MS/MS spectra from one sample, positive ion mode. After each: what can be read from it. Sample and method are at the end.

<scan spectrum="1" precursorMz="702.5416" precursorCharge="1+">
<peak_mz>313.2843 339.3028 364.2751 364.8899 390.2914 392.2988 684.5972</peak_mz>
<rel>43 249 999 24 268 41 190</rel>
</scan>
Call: Best ion formula, uncertain: C39H77NO7P+. Likely class: Glycerophospholipids. RT = 21.8 min.
Peaks:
- 339.3028 C25H39+

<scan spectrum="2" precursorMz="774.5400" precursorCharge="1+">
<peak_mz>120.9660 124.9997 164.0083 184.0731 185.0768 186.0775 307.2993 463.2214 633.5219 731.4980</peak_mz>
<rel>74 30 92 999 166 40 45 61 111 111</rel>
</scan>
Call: Best ion formula, uncertain: C43H78NNaO7P+. A better scan would help confirm this. RT = 22.0 min.
Peaks:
- 164.0083 C2H8NNaO4P+
- 307.2993 C21H39O+
- 463.2214 C23H37NaO6P+
- 731.4980 C41H73NaO7P+ (C2H5N lost)

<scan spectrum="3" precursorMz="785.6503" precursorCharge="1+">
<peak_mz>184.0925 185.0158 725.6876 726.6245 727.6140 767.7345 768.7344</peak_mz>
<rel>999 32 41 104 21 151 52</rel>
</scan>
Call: Best ion formula, uncertain: C45H90N2O6P+. A better scan would help confirm this. Some main peaks are unassigned, so the spectrum may be mixed. RT = 22.0 min

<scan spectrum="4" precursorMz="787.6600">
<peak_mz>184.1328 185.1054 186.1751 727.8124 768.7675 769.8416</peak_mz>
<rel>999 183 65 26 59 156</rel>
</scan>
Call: A weak lead: SM 40:2;O2, C45H89N2O6P, [M+H]+. The selected precursor is its M+2 isotope peak. RT = 22.0 min

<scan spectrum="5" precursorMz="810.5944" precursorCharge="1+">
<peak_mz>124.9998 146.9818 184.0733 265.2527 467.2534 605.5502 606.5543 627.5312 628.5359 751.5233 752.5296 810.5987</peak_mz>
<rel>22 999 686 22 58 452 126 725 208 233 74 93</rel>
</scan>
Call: Best ion formula, uncertain: C44H86NNaO8P+. A better scan would help confirm this. RT = 22.1 min.
Peaks:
- 146.9818 C2H5NaO4P+
- 467.2534 C23H41NaO6P+
- 605.5502 C39H73O4+
- 751.5233 C41H77NaO8P+ (C3H9N lost)
- 810.5987 C44H86NNaO8P+ (precursor)

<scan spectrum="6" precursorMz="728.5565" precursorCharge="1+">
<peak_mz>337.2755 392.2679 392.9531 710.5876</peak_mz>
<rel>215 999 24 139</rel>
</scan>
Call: Best ion formula, uncertain: C41H79NO7P+. Likely class: Glycerophospholipids. RT = 22.2 min.
Peaks:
- 337.2755 C24H35N+•

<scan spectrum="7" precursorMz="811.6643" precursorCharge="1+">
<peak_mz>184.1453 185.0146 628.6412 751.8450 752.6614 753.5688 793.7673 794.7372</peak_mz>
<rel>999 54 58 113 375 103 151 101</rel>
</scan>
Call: Ion C47H92N2O6P+, likely [M+H]+ of C47H91N2O6P; structure open. A better scan would help confirm this. RT = 22.2 min

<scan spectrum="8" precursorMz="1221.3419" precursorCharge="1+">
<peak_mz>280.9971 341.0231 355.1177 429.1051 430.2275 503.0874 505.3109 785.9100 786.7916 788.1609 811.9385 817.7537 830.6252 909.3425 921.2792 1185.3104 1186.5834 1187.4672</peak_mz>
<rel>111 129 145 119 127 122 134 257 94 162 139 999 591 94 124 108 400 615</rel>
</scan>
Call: Best ion formula, uncertain: C62H61O26+. Some main peaks are unassigned, so the spectrum may be mixed. RT = 22.3 min

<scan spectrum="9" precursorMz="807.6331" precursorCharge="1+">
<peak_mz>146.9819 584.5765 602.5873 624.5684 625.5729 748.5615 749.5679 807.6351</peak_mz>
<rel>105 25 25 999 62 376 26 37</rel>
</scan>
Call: A weak lead: SM 40:2;O2, C45H89N2O6P, [M+Na]+. RT = 22.3 min.
Peaks:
- 146.9819 C2H5NaO4P+
- 748.5615 C42H80NNaO6P+ (C3H9N lost)
- 807.6351 C45H89N2NaO6P+ (precursor)

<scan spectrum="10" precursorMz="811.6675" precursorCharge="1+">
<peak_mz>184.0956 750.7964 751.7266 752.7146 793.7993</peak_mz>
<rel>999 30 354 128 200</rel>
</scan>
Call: Best ion formula, uncertain: C47H92N2O6P+. A better scan would help confirm this. RT = 22.5 min

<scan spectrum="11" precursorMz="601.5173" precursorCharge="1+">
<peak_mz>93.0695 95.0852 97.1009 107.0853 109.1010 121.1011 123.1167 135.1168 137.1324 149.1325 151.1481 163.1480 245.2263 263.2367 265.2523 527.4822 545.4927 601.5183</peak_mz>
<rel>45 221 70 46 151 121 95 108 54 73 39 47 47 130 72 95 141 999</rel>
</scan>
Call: Best ion formula, uncertain: C39H69O4+. RT = 22.5 min.
Peaks:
- 93.0695 C7H9+
- 95.0852 C7H11+
- 97.1009 C7H13+
- 107.0853 C8H11+
- 109.1010 C8H13+
- 121.1011 C9H13+
- 123.1167 C9H15+
- 135.1168 C10H15+
- 137.1324 C10H17+
- 149.1325 C11H17+
- 151.1481 C11H19+
- 163.1480 C12H19+
- 245.2263 C18H29+
- 263.2367 C18H31O+
- 265.2523 C18H33O+
- 527.4822 C36H63O2+ (C3H6O2 lost)
- 545.4927 C36H65O3+ (C3H4O lost)
- 601.5183 C39H69O4+ (precursor)

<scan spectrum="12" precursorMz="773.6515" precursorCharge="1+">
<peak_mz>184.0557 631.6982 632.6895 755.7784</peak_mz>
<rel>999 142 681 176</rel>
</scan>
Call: Best ion formula, uncertain: C44H90N2O6P+. A better scan would help confirm this. Some main peaks are unassigned, so the spectrum may be mixed. RT = 22.6 min

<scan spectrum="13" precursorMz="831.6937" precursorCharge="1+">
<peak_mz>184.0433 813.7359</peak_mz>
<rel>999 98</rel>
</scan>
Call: Best ion formula, uncertain: C47H96N2O7P+. This ion alone may not settle the call. RT = 22.6 min

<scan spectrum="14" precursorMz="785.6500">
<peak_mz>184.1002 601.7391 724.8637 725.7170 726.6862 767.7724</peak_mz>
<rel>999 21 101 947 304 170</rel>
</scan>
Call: Best ion formula, uncertain: C45H90N2O6P+. RT = 22.6 min

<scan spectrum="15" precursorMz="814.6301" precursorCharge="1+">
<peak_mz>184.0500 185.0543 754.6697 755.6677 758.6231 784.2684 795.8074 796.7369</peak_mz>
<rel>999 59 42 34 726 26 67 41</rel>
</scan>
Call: Best ion formula, uncertain: C46H89NO8P+. Likely class: Glycerophospholipids. A better scan would help confirm this. RT = 22.6 min

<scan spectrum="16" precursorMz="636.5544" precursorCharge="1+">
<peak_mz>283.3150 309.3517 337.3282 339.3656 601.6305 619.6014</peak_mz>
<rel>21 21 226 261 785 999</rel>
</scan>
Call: Best ion formula, uncertain: C39H74NO5+. A better scan would help confirm this. Some main peaks are unassigned, so the spectrum may be mixed. RT = 22.7 min

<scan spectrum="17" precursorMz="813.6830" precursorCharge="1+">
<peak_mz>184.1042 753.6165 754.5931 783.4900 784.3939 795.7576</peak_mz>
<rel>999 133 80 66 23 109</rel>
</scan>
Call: Best ion formula, uncertain: C47H94N2O6P+. A better scan would help confirm this. Some main peaks are unassigned, so the spectrum may be mixed. RT = 22.7 min

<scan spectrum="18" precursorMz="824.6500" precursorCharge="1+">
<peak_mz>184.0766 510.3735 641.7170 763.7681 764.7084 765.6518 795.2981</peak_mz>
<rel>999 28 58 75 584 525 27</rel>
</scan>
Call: Best ion formula, uncertain: C48H91NO7P+. A better scan would help confirm this. RT = 22.7 min

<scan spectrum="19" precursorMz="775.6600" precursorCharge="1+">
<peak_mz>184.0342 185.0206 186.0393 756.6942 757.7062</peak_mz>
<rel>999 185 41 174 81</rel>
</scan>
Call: Best ion formula, uncertain: C44H90N2O6P+. The selected precursor is its M+2 isotope peak. RT = 22.7 min

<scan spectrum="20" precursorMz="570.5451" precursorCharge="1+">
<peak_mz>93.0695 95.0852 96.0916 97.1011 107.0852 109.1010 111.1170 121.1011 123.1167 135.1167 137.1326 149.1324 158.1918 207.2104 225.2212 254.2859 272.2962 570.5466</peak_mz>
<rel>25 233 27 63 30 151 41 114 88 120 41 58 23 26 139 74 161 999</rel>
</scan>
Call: Best ion formula, uncertain: C35H72NO4+. A better scan would help confirm this. RT = 22.7 min.
Peaks:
- 93.0695 C7H9+
- 95.0852 C7H11+
- 97.1011 C7H13+
- 107.0852 C8H11+
- 109.1010 C8H13+
- 111.1170 C8H15+
- 121.1011 C9H13+
- 123.1167 C9H15+
- 135.1167 C10H15+
- 137.1326 C10H17+
- 149.1324 C11H17+
- 207.2104 C15H27+
- 225.2212 C15H29O+
- 570.5466 C35H72NO4+ (precursor)

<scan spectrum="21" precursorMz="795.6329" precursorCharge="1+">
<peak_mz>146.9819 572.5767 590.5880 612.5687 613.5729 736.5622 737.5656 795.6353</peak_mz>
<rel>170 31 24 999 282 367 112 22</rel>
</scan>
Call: Ion C44H89N2NaO6P+, likely [M+Na]+ of C44H89N2O6P; structure open. Likely class: Sphingolipids. RT = 22.7 min.
Peaks:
- 146.9819 C2H5NaO4P+
- 736.5622 C41H80NNaO6P+ (C3H9N lost)
- 795.6353 C44H89N2NaO6P+ (precursor)

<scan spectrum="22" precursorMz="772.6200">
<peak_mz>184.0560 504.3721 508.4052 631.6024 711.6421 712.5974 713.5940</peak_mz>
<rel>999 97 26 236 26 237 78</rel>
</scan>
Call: Best ion formula, uncertain: C44H87NO7P+. A better scan would help confirm this. RT = 22.8 min

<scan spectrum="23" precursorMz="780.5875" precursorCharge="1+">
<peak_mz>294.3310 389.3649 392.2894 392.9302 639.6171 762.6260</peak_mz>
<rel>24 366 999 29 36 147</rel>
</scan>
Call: Composition C45H83NO7P+; not identified further. A better scan would help confirm this. RT = 22.8 min

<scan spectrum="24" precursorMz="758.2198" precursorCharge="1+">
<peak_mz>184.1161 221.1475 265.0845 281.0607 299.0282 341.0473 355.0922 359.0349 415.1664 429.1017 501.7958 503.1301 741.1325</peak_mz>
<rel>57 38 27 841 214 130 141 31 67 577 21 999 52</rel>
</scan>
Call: Likely siloxane background ion. A better scan would help confirm this. RT = 22.9 min

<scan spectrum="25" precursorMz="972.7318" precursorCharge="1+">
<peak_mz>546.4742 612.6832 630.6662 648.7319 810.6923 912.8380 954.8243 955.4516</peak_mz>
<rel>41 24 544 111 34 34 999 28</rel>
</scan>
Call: Best ion formula, uncertain: C54H102NO13+. A better scan would help confirm this. RT = 23.1 min

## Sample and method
Organism or sample type: Homo sapiens
Mass spectrometer: LTQ Velos ETD
Method: LC-MS/MS lipidomics positive mode
Clinical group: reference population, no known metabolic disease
Material: blood plasma
Study: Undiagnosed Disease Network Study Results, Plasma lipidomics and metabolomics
